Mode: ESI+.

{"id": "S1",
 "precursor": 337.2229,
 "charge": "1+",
 "peaks": [[57.0341, 86, "C3H5O+"], [59.0495, 4, "C3H7O+"], [73.0285, 4], [85.0650, 11, "C5H9O+"], [87.0442, 16, "C4H7O2+"], [89.0599, 100, "C4H9O2+"], [99.0808, 4, "C6H11O+"], [101.0594, 6, "C5H9O2+"], [129.0910, 6, "C7H13O2+"], [130.9812, 4], [133.0861, 74, "C6H13O3+"], [143.1068, 10, "C8H15O2+"], [177.1123, 7, "C8H17O4+"], [239.1508, 6], [241.1411, 4], [279.1821, 4], [287.6906, 4]]}
Result: Ion C16H33O7+, likely [M+H]+ of C16H32O7; structure open. Estimated probability 0.83. RT 5.9 min.

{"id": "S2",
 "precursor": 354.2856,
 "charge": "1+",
 "peaks": [[57.0341, 32, "C3H5O+"], [59.0497, 100, "C3H7O+"], [87.0443, 5, "C4H7O2+"], [89.0599, 37, "C4H9O2+"], [99.0806, 5, "C6H11O+"], [117.0912, 45, "C6H13O2+"], [133.0861, 40, "C6H13O3+"], [143.1070, 6, "C8H15O2+"], [175.1333, 13, "C9H19O3+"], [177.1126, 5, "C8H17O4+"], [193.1432, 4], [233.1748, 3], [239.1493, 8, "C10H23O6+"], [279.1815, 5], [309.2277, 35, "C15H33O6+ (C2H7N lost)"], [337.2229, 11]]}
Result: Ion C17H40NO6+, likely [M+NH4]+ of C17H36O6; structure open. Likely class: Organooxygen compounds. A better scan would help confirm this. Estimated probability 0.87. RT 5.9 min.
Candidates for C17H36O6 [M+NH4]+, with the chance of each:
- CCOCC(C)OCC(C)OCC(C)OCC(C)OCC(C)O: 0.37
- CCOC(C)COC(C)COC(C)COC(C)COC(C)CO: 0.24
- not listed: 0.39

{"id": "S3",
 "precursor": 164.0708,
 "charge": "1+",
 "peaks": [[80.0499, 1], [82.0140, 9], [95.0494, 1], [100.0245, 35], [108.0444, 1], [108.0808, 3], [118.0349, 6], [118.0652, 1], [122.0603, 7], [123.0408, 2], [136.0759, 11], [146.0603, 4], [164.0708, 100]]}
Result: Composition C9H10NO2+; not identified further. Another ion of the same compound would help confirm this. RT 3.9 min.

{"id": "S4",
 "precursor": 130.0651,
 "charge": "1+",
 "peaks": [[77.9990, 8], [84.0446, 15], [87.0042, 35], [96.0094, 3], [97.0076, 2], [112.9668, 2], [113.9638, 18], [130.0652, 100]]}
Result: Tentative composition C9H8N+. This spectrum alone may not be enough to confirm it. RT 5.7 min.

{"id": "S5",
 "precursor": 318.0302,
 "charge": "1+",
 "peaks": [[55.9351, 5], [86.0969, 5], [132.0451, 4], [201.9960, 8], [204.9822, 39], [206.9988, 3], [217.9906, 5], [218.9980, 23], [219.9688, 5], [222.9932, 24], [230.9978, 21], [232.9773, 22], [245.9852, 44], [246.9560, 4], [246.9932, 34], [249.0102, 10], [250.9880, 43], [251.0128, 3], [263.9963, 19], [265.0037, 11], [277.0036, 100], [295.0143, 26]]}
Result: Reads as iron adduct ion (FeC13H14N2O4+). Estimated probability 0.79. RT 4.2 min.

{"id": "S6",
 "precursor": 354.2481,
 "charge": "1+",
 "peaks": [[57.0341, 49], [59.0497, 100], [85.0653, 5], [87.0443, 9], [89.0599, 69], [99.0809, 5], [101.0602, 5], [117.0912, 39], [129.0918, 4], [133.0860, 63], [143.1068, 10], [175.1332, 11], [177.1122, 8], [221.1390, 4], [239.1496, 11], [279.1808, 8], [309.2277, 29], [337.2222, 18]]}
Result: Mass differences fit NH3 to 337.2222, CH3NO to 309.2277. Tentative formulas, best first: C16H36NO7+ 0.83. If right, neutral C16H32O7, [M+NH4]+. If C16H36NO7+: assigned ions: 337.2222 C16H33O7+, 309.2277 C15H33O6+, 279.1808 C13H27O6+, 239.1496 C10H23O6+, 177.1122 C8H17O4+, 175.1332 C9H19O3+, 143.1068 C8H15O2+, 133.0860 C6H13O3+, 129.0918 C7H13O2+, 117.0912 C6H13O2+, 101.0602 C5H9O2+, 99.0809 C6H11O+, 89.0599 C4H9O2+, 87.0443 C4H7O2+, 85.0653 C5H9O+, 59.0497 C3H7O+, 57.0341 C3H5O+. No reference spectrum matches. RT 5.9 min.

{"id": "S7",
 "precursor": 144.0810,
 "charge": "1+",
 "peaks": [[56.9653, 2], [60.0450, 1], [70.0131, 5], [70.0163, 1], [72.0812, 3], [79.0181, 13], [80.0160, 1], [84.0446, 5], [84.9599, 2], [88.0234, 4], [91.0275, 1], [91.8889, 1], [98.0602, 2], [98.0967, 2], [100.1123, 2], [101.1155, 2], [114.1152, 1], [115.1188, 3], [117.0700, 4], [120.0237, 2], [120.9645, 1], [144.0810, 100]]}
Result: Tentative composition C10H10N+. This spectrum alone may not be enough to confirm it. RT 6.0 min.

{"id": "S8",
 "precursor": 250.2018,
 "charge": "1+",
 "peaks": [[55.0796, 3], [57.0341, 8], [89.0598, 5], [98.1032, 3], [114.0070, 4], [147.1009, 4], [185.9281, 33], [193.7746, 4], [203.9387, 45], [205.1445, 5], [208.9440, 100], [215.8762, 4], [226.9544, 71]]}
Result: Likely inorganic or metal-containing ion. Estimated probability 0.80. RT 4.7 min.

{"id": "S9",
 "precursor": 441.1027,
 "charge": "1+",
 "peaks": [[61.0290, 5, "C2H5O2+"], [69.0339, 7, "C4H5O+"], [80.9481, 19], [85.0286, 100, "C4H5O2+"], [91.0392, 6, "C3H7O3+"], [97.0285, 29, "C5H5O2+"], [98.9843, 100, "H4O4P+"], [99.0443, 5, "C5H7O2+"], [109.0285, 10, "C6H5O2+"], [127.0390, 41, "C6H7O3+"], [145.0497, 74, "C6H9O4+"], [163.0603, 18, "C6H11O5+"], [203.0529, 3], [225.0164, 7, "C6H10O7P+"], [261.0370, 14, "C6H14O9P+"], [325.1132, 3]]}
Result: Ion C12H26O15P+, likely [M+H]+ of C12H25O15P; structure open. Estimated probability 0.86. RT 0.8 min.

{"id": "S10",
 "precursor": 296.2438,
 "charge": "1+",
 "peaks": [[57.0341, 7, "C3H5O+"], [59.0497, 100, "C3H7O+"], [89.0599, 3], [117.0912, 38, "C6H13O2+"], [175.1334, 8], [251.1858, 46, "C12H27O5+ (C2H7N lost)"]]}
Result: Ion C14H34NO5+, likely [M+NH4]+ of C14H30O5; structure open. Estimated probability 0.71. RT 4.8 min.
Candidates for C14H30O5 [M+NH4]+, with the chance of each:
- CCOCC(C)OCC(C)OCC(C)OCC(C)O: 0.27
- 2-[2-[2-(2-ethoxypropoxy)propoxy]propoxy]propan-1-ol, CCOC(C)COC(C)COC(C)COC(C)CO: 0.08
- CCOCCCOCCCOCCCOCCCO (in silico): 0.03
- not listed: 0.62

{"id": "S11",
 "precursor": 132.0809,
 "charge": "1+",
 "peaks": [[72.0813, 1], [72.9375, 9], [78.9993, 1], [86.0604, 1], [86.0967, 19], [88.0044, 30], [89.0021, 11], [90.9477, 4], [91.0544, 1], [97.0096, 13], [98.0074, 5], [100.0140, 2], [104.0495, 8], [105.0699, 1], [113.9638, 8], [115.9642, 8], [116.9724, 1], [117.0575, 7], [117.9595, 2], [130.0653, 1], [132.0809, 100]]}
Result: Composition C9H10N+; not identified further. Possibly formed in the source. RT 4.1 min.

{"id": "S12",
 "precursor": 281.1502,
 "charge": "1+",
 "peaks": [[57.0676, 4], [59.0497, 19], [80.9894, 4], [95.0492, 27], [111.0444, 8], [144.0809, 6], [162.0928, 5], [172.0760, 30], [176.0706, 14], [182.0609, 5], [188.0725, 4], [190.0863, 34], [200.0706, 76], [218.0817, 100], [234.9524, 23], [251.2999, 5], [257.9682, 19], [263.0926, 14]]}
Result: Mass differences fit C3H9NO2 to 190.0863. Tentative formulas, best first: C14H21N2O4+ 0.76. If right, neutral C14H20N2O4, [M+H]+. If C14H21N2O4+: fragment formulas: 218.0817 C12H12NO3+, 200.0706 C12H10NO2+, 190.0863 C11H12NO2+, 182.0609 C12H8NO+, 176.0706 C10H10NO2+, 172.0760 C11H10NO+, 144.0809 C10H10N+, 111.0444 C6H7O2+, 95.0492 C6H7O+, 59.0497 C3H7O+. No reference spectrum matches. RT 4.5 min.

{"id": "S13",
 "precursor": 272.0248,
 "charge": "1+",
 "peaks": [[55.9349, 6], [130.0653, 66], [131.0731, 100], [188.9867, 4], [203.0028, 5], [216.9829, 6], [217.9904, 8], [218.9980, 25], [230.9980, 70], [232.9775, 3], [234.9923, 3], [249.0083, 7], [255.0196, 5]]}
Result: Reads as iron adduct ion (FeC12H12N2O2+). Estimated probability 0.83. RT 5.7 min.

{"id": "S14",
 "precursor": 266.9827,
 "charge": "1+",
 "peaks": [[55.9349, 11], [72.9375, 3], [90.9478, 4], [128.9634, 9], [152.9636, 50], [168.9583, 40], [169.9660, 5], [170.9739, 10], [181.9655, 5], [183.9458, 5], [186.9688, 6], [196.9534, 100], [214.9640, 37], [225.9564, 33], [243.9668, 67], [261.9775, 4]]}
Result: Likely inorganic or metal-containing ion. Estimated probability 0.80. RT 1.3 min.

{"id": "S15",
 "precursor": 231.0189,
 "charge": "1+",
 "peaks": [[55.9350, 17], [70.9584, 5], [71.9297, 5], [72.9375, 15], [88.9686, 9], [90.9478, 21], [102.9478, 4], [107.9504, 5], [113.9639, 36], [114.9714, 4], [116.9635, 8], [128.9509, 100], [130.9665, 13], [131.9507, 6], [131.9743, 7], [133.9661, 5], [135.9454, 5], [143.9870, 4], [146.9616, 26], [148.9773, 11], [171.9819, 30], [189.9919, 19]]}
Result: Likely inorganic or metal-containing ion. Estimated probability 0.80. RT 0.9 min.

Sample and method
Mass spectrometer: Q Exactive
Study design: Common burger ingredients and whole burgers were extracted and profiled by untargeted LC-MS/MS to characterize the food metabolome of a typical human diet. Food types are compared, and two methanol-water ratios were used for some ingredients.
Sample metadata: extract: methanol-water 1:1; method: reverse phase C18, positive ESI, Q Exactive; material: Buns
Dataset: Burger ingredients common human diet
Keywords: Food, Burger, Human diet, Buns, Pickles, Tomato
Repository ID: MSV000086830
